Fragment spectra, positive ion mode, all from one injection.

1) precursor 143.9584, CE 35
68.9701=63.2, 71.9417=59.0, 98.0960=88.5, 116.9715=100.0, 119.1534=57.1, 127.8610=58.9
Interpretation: Likely inorganic or metal-containing ion. (p = 0.65). It comes off at 7.2 min.

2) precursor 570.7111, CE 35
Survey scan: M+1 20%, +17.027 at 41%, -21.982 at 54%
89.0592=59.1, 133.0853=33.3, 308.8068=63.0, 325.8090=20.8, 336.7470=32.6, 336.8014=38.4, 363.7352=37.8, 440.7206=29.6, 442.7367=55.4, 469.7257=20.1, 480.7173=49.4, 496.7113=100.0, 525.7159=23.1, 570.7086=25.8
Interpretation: Likely inorganic or metal-containing ion. (p = 0.80). It comes off at 7.2 min.

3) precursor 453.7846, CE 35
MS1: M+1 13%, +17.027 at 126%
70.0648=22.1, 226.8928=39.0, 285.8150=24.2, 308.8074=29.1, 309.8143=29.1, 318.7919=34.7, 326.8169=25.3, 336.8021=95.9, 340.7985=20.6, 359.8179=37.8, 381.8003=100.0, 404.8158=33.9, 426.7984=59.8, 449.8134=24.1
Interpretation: Likely inorganic or metal-containing ion. (p = 0.80). It comes off at 7.2 min.

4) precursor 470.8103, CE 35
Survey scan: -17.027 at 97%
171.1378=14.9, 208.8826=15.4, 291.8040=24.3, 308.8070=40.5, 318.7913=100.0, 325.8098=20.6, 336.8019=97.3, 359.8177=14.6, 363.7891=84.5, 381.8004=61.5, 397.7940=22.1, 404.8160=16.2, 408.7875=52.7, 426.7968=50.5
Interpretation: Likely inorganic or metal-containing ion. (p = 0.80). It comes off at 7.2 min.

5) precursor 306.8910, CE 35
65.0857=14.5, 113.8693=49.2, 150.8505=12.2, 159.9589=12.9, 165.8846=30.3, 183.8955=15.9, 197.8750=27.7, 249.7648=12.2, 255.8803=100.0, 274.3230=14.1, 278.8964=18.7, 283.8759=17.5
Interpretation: Likely inorganic or metal-containing ion. (p = 0.80). It comes off at 7.2 min.

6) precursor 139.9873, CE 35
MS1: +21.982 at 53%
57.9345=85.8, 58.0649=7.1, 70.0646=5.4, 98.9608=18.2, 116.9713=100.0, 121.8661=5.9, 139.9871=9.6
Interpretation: Likely inorganic or metal-containing ion. (p = 0.80). It comes off at 7.2 min.

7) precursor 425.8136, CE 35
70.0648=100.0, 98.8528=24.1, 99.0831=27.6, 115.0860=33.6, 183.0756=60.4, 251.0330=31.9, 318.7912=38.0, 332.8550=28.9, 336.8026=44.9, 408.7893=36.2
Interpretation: No annotation. It comes off at 7.2 min.

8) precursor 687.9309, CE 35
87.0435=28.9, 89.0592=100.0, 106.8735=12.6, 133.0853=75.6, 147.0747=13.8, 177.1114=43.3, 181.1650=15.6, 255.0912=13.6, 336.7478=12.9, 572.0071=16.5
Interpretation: Not annotated. The spectrum may be mixed. It comes off at 7.2 min.

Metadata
Sample origin: Homo sapiens
Mass spectrometer: Obitrap ID-X Tribrid
Sample: material: tibial bone; decomposition stage: Fresh; clinical group: deceased body donor; time: 2-10 days (fresh, pre-placement); method: HILIC, positive ESI, metabolomics
Data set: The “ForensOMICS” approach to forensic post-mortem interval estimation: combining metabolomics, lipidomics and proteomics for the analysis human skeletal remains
